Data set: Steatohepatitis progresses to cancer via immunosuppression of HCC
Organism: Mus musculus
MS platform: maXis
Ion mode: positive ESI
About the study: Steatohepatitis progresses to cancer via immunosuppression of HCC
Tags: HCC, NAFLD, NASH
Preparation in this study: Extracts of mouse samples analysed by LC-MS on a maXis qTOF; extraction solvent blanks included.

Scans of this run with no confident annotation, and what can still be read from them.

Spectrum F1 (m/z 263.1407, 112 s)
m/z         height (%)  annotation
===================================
86.0965     100         C5H12N+
87.1017     8
120.0792    17          C8H10N+
144.0826    22          C7H14NS+
147.1141    7
150.0569    17          C5H12NO2S+
159.0889    32
245.0906    21
253.1329    8
263.1410    80          C11H23N2O3S+ (precursor)
Interpretation: [M+H]+ of C11H22N2O3S; a weak lead is Met-Leu, CSCCC(N)C(=O)NC(CC(C)C)C(=O)O or something close to it. Likely class: Carboxylic acids and derivatives. Confidence 0.58.

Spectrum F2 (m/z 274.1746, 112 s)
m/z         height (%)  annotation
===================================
86.0968     43          C5H12N+
120.0801    29          C8H10N+
129.1018    78          C6H13N2O+
132.1008    60          C6H14NO2+
143.0808    100         C6H11N2O2+
144.0799    35          C10H10N+
157.0946    36
159.0897    51
203.1338    23
259.1060    39
Interpretation: C12H24N3O4+; most likely C12H23N3O4 as [M+H]+. No structure assigned. This scan alone may not settle the call. Confidence 0.74.
Chance of each structure for C12H23N3O4 [M+H]+: Ala-Ala-Leu, CC(C)CC(NC(=O)C(C)NC(=O)C(C)N)C(=O)O (0.25) | Ala-Ala-Ile, CCC(C)C(NC(=O)C(C)NC(=O)C(C)N)C(=O)O (0.06) | something else (0.69)

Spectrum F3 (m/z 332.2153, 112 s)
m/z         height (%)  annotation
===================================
86.0972     100         C5H12N+
132.1009    36          C6H14NO2+
185.1636    57          C10H21N2O+
187.1071    65          C8H15N2O3+
201.0845    46          C8H13N2O4+
213.1593    58          C11H21N2O2+
214.1165    40          C9H16N3O3+
215.1028    41          C9H15N2O4+
217.1164    51          C9H17N2O4+
330.2027    51
Interpretation: Best ion formula, uncertain: C15H30N3O5+. Confidence 0.83.

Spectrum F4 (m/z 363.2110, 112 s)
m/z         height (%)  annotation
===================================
86.0967     39          C5H12N+
164.1067    40          C10H14NO+
200.1271    63          C10H18NO3+
231.0979    29          C9H15N2O5+
309.1798    100         C16H25N2O4+ (loss of 3 H2O)
327.1901    67          C16H27N2O5+ (loss of 2 H2O)
343.1939    38
345.2003    34          C16H29N2O6+ (loss of H2O)
361.2067    48
363.2103    99
Interpretation: C16H31N2O7+; most likely C16H30N2O7 as [M+H]+. No structure assigned. This scan alone may not settle the call. Confidence 0.71.

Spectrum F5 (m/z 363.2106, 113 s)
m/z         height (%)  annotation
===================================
86.0974     25
164.1034    20
166.1213    20          C10H16NO+
200.1260    64          C10H18NO3+
231.0960    20          C9H15N2O5+
309.1788    85          C16H25N2O4+ (loss of 3 H2O)
327.1894    56          C16H27N2O5+ (loss of 2 H2O)
345.2002    33          C16H29N2O6+ (loss of H2O)
361.2019    18
363.2111    100         C16H31N2O7+ (precursor)
Interpretation: C16H31N2O7+; most likely C16H30N2O7 as [M+H]+. No structure assigned. This scan alone may not settle the call. Confidence 0.71.

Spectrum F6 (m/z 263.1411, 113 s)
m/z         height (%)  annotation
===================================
86.0971     100         C5H12N+
87.1015     11
120.0813    19          C8H10N+
132.0806    11          C9H10N+
144.0797    15          C10H10N+
150.0580    17          C5H12NO2S+
159.0911    17          C10H11N2+
170.0578    11
245.0915    31
263.1420    83          C11H23N2O3S+ (precursor)
Interpretation: C11H23N2O3S+; most likely C11H22N2O3S as [M+H]+. No structure assigned. Confidence 0.87.

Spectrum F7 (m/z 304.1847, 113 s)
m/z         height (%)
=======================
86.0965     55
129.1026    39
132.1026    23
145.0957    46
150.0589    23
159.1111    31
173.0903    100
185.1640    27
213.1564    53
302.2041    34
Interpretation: Low-mass fragments fit 145.0957 C6H13N2O2+, 132.1026 C6H14NO2+, 86.0965 C5H12N+. Possible markers: 86.0965 (leucine or isoleucine immonium). No formula scored well. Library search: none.

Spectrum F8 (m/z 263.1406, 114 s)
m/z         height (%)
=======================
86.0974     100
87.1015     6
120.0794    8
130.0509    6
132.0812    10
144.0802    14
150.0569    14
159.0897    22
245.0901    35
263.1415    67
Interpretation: The ion is C11H23N2O3S+.

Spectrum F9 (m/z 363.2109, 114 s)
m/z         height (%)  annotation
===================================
164.1058    22          C10H14NO+
186.1120    22          C9H16NO3+
200.1276    67          C10H18NO3+
231.0965    33          C9H15N2O5+
309.1799    100         C16H25N2O4+ (loss of 3 H2O)
327.1890    58          C16H27N2O5+ (loss of 2 H2O)
344.1815    16
345.2005    33          C16H29N2O6+ (loss of H2O)
361.2023    19
363.2108    95          C16H31N2O7+ (precursor)
Interpretation: C16H31N2O7+; most likely C16H30N2O7 as [M+H]+. No structure assigned. This scan alone may not settle the call. Confidence 0.71.

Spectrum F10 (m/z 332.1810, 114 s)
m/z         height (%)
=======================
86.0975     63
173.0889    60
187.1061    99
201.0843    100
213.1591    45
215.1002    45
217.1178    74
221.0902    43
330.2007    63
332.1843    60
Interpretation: No formula scored well. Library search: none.

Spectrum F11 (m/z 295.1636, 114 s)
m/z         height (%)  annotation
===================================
84.0458     13
86.0971     100         C5H12N+
120.0802    48          C8H10N+
136.0616    71          C7H8N2O+•
166.0855    42          C9H12NO2+
205.0957    15          C11H13N2O2+ (loss of C4H10O2)
231.1112    15          C13H15N2O2+ (loss of C2H8O2)
277.1170    72
278.1231    12
295.1642    57          C15H23N2O4+ (precursor)
Interpretation: [M+H]+ of C15H22N2O4; probably H-Leu-Tyr-OH, CC(C)CC(N)C(=O)NC(Cc1ccc(O)cc1)C(=O)O or a near isomer. Likely class: Carboxylic acids and derivatives. Confidence 0.79.
Chance of each structure for C15H22N2O4 [M+H]+: H-Leu-Tyr-OH, CC(C)CC(N)C(=O)NC(Cc1ccc(O)cc1)C(=O)O (0.20) | Ile-Tyr, CCC(C)C(N)C(=O)NC(Cc1ccc(O)cc1)C(=O)O (0.10) | something else (0.70)

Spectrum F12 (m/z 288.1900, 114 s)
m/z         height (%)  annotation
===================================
86.0973     21
116.0710    28          C5H10NO2+
127.0868    22          C6H11N2O+
143.1179    84          C7H15N2O+
155.0811    29          C7H11N2O2+
171.1091    100
189.1240    27          C8H17N2O3+ (loss of C5H9NO)
229.1555    17
286.1732    33
288.1878    29          C13H26N3O4+ (precursor)
Interpretation: C13H26N3O4+; most likely C13H25N3O4 as [M+H]+. No structure assigned. Confidence 0.95.
Chance of each structure for C13H25N3O4 [M+H]+: Gly-Leu-Val, CC(C)CC(NC(=O)CN)C(=O)NC(C(=O)O)C(C)C (0.06) | Gly-Ile-Val, CCC(C)C(NC(=O)CN)C(=O)NC(C(=O)O)C(C)C (0.04) | something else (0.90)

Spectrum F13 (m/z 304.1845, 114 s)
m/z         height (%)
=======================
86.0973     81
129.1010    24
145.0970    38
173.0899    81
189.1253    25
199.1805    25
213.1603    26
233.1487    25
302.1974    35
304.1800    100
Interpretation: No formula scored well. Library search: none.

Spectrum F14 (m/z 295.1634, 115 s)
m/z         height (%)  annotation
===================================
86.0968     100         C5H12N+
120.0805    57          C8H10N+
136.0608    71          C4H10NO4+
166.0861    37          C9H12NO2+
182.0795    22          C9H12NO3+
205.0938    13
231.1099    17
276.1320    13
277.1155    65
295.1629    59          C15H23N2O4+ (precursor)
Interpretation: [M+H]+ of C15H22N2O4; probably H-Leu-Tyr-OH, CC(C)CC(N)C(=O)NC(Cc1ccc(O)cc1)C(=O)O or a near isomer. Likely class: Carboxylic acids and derivatives. Confidence 0.79.
Chance of each structure for C15H22N2O4 [M+H]+: H-Leu-Tyr-OH, CC(C)CC(N)C(=O)NC(Cc1ccc(O)cc1)C(=O)O (0.20) | Ile-Tyr, CCC(C)C(N)C(=O)NC(Cc1ccc(O)cc1)C(=O)O (0.10) | something else (0.70)

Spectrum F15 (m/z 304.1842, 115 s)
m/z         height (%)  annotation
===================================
86.0969     100         C5H12N+
129.1038    35
132.1015    28          C6H14NO2+
145.0958    52          C6H13N2O2+
173.0912    85          C7H13N2O3+
185.1643    32          C10H21N2O+
199.1776    27
213.1563    24
227.1740    37          C12H23N2O2+ (loss of CH3NO3)
304.1802    45
Interpretation: C13H26N3O5+; most likely C13H25N3O5 as [M+H]+. No structure assigned. This scan alone may not settle the call. Confidence 0.75.

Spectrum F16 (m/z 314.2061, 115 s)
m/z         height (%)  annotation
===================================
86.0968     12          C5H12N+
116.0689    15          C5H10NO2+
136.0779    14
156.0750    9           C6H10N3O2+
157.0968    9           C7H13N2O2+
185.0922    12          C8H13N2O3+
215.1389    17          C10H19N2O3+ (loss of C5H9NO)
229.1538    15          C11H21N2O3+ (loss of C4H7NO)
268.2026    11          C14H26N3O2+ (loss of CH2O2)
314.2062    100         C15H28N3O4+ (precursor)
Interpretation: Best ion formula, uncertain: C15H28N3O4+. Confidence 0.59.

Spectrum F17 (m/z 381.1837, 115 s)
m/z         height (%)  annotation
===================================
102.0561    25
120.0787    36
132.1021    24          C6H14NO2+
173.1274    34          C8H17N2O2+
201.1212    24          C9H17N2O3+
219.1339    75          C9H19N2O4+
243.1298    28
261.1436    100         C11H21N2O5+
297.1440    25          C14H21N2O5+ (loss of CH8O4)
381.1837    60          C15H29N2O9+ (precursor)
Interpretation: C15H29N2O9+; most likely C15H28N2O9 as [M+H]+. No structure assigned. This scan alone may not settle the call. Confidence 0.82.

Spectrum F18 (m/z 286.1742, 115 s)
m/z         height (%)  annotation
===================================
86.0952     33          C5H12N+
116.0704    37          C5H10NO2+
127.0856    45          C6H11N2O+
129.1019    18          C6H13N2O+
143.1177    54          C7H15N2O+
155.0810    34          C7H11N2O2+
171.1133    100         C8H15N2O2+
229.1527    22          C11H21N2O3+ (loss of C2H3NO)
276.1598    24
286.1743    89          C13H24N3O4+ (precursor)
Interpretation: C13H24N3O4+; most likely C13H23N3O4 as [M+H]+. No structure assigned. Confidence 0.79.
Chance of each structure for C13H23N3O4 [M+H]+: CC(C)CC(N)C(=O)NCC(=O)N1CCCC1C(=O)O (0.21) | Gly-Leu-Pro, CC(C)CC(NC(=O)CN)C(=O)N1CCCC1C(=O)O (0.07) | Gly-Ile-Pro, CCC(C)C(NC(=O)CN)C(=O)N1CCCC1C(=O)O (0.07) | Ile-Gly-Pro, CCC(C)C(N)C(=O)NCC(=O)N1CCCC1C(=O)O (0.07) | something else (0.58)

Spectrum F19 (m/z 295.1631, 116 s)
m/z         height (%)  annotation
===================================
86.0969     100         C5H12N+
120.0802    29          C8H10N+
136.0631    19          C7H8N2O+•
166.0861    21          C9H12NO2+
177.0977    7
182.0811    13          C9H12NO3+
205.0926    7
208.0574    8
277.1158    31
295.1629    76          C15H23N2O4+ (precursor)
Interpretation: [M+H]+ of C15H22N2O4; probably H-Leu-Tyr-OH, CC(C)CC(N)C(=O)NC(Cc1ccc(O)cc1)C(=O)O or a near isomer. Likely class: Carboxylic acids and derivatives. Confidence 0.78.
Chance of each structure for C15H22N2O4 [M+H]+: H-Leu-Tyr-OH, CC(C)CC(N)C(=O)NC(Cc1ccc(O)cc1)C(=O)O (0.20) | Ile-Tyr, CCC(C)C(N)C(=O)NC(Cc1ccc(O)cc1)C(=O)O (0.10) | something else (0.70)

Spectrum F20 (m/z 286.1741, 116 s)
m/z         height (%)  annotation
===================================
84.0812     22          C5H10N+
86.0979     38
116.0705    23          C5H10NO2+
118.0861    22          C5H12NO2+
120.0775    21
127.0872    40          C6H11N2O+
155.0791    55
171.1111    34          C8H15N2O2+
229.1521    28          C11H21N2O3+ (loss of C2H3NO)
286.1746    100         C13H24N3O4+ (precursor)
Interpretation: C13H24N3O4+; most likely C13H23N3O4 as [M+H]+. No structure assigned. Confidence 0.95.

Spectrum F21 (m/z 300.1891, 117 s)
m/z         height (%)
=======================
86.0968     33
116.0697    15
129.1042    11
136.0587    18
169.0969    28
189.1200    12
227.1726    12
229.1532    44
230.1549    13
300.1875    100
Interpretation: Low-mass fragments fit 116.0697 C5H10NO2+, 86.0968 C5H12N+. Possible markers: 86.0968 (leucine or isoleucine immonium). No formula scored well. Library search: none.

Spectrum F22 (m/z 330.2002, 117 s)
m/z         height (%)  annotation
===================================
86.0974     24
173.0931    17          C10H11N3+•
186.1215    14          C8H16N3O2+
201.0851    38          C8H13N2O4+
214.1180    26          C9H16N3O3+
215.0983    23
229.1540    39          C11H21N2O3+
313.1891    19
328.2184    19
330.2004    100         C15H28N3O5+ (precursor)
Interpretation: Best ion formula, uncertain: C15H28N3O5+. This scan alone may not settle the call. Confidence 0.83.
Chance of each structure for C15H27N3O5 [M+H]+: Thr-Ile-Pro, CCC(C)C(NC(=O)C(N)C(C)O)C(=O)N1CCCC1C(=O)O (0.10) | Thr-Leu-Pro, CC(C)CC(NC(=O)C(N)C(C)O)C(=O)N1CCCC1C(=O)O (0.09) | Ile-Thr-Pro, CCC(C)C(N)C(=O)NC(C(=O)N1CCCC1C(=O)O)C(C)O (0.08) | Leu-Thr-Pro, CC(C)CC(N)C(=O)NC(C(=O)N1CCCC1C(=O)O)C(C)O (0.06) | something else (0.67)

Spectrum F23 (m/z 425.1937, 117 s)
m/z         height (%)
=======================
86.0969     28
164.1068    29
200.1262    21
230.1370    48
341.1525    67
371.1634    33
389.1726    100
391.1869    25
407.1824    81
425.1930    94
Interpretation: Neutral losses: H2O to 407.1824, 2 H2O to 389.1726, 3 H2O to 371.1634. Low-mass fragments fit 86.0969 C5H12N+. Possible markers: 86.0969 (leucine or isoleucine immonium). No formula scored well. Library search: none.

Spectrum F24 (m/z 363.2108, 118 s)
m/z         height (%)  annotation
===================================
186.1116    28          C9H16NO3+
200.1277    22          C10H18NO3+
231.0957    22          C9H15N2O5+
245.1468    25          C11H21N2O4+
309.1797    100         C16H25N2O4+ (loss of 3 H2O)
310.1819    19
327.1894    61          C16H27N2O5+ (loss of 2 H2O)
345.2000    35          C16H29N2O6+ (loss of H2O)
361.1998    13
363.2101    93          C16H31N2O7+ (precursor)
Interpretation: C16H31N2O7+; most likely C16H30N2O7 as [M+H]+. No structure assigned. Confidence 0.75.

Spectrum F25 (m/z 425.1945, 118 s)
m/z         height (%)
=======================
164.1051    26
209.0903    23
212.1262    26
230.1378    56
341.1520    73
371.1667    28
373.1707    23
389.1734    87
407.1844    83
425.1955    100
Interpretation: Neutral losses: H2O to 407.1844, 2 H2O to 389.1734. No formula scored well. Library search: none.

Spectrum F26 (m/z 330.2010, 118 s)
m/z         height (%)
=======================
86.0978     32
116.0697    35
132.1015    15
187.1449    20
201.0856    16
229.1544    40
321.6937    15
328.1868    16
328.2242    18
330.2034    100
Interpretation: Best ion formula, uncertain: C15H28N3O5+.

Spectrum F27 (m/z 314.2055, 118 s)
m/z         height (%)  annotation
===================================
86.0949     28          C5H12N+
116.0697    28          C5H10NO2+
136.0769    16
157.0970    15          C7H13N2O2+
197.1272    17          C10H17N2O2+
199.1435    25          C10H19N2O2+
199.1806    20          C11H23N2O+
215.1376    100         C10H19N2O3+ (loss of C5H9NO)
229.1526    37          C11H21N2O3+ (loss of C4H7NO)
314.2050    98          C15H28N3O4+ (precursor)
Interpretation: Best ion formula, uncertain: C15H28N3O4+. Confidence 0.59.
Chance of each structure for C15H27N3O4 [M+H]+: Val-Pro-Val, CC(C)C(N)C(=O)N1CCCC1C(=O)NC(C(=O)O)C(C)C (0.07) | CC(C)CC1NC(=O)C(C(C)C)NC(=O)C(C(C)O)NC1=O (in silico) (0.03) | something else (0.90)

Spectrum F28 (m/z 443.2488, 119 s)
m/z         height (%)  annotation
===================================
116.0704    11          C5H10NO2+
153.1387    5           C9H17N2+
181.1313    9
199.1432    5           C10H19N2O2+
227.1026    19          C10H15N2O4+
230.1143    6
245.1145    6
283.1660    6
328.1822    12
443.2493    100         C20H35N4O7+ (precursor)
Interpretation: C20H35N4O7+; most likely C20H34N4O7 as [M+H]+. No structure assigned. Confidence 0.78.

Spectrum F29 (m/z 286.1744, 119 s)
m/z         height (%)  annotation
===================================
86.0975     22
110.0729    21
116.0695    59          C5H10NO2+
120.0791    24          C8H10N+
127.0854    21          C6H11N2O+
136.0749    31          C8H10NO+
143.1190    21
155.0781    34
229.1520    58          C11H21N2O3+ (loss of C2H3NO)
286.1732    100         C13H24N3O4+ (precursor)
Interpretation: C13H24N3O4+; most likely C13H23N3O4 as [M+H]+. No structure assigned. This scan alone may not settle the call. Confidence 0.92.
Chance of each structure for C13H23N3O4 [M+H]+: Gly-Leu-Pro, CC(C)CC(NC(=O)CN)C(=O)N1CCCC1C(=O)O (0.06) | CC(C)CC(N)C(=O)NCC(=O)N1CCCC1C(=O)O (0.03) | Gly-Ile-Pro, CCC(C)C(NC(=O)CN)C(=O)N1CCCC1C(=O)O (0.03) | something else (0.88)

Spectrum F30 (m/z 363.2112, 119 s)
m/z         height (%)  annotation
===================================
86.0964     19          C5H12N+
116.0693    18          C5H10NO2+
186.1118    32          C9H16NO3+
200.1256    25
245.1464    37
309.1803    100         C16H25N2O4+ (loss of 3 H2O)
327.1910    52          C16H27N2O5+ (loss of 2 H2O)
345.1983    31          C16H29N2O6+ (loss of H2O)
361.2012    18
363.2096    84          C16H31N2O7+ (precursor)
Interpretation: C16H31N2O7+; most likely C16H30N2O7 as [M+H]+. No structure assigned. Confidence 0.74.
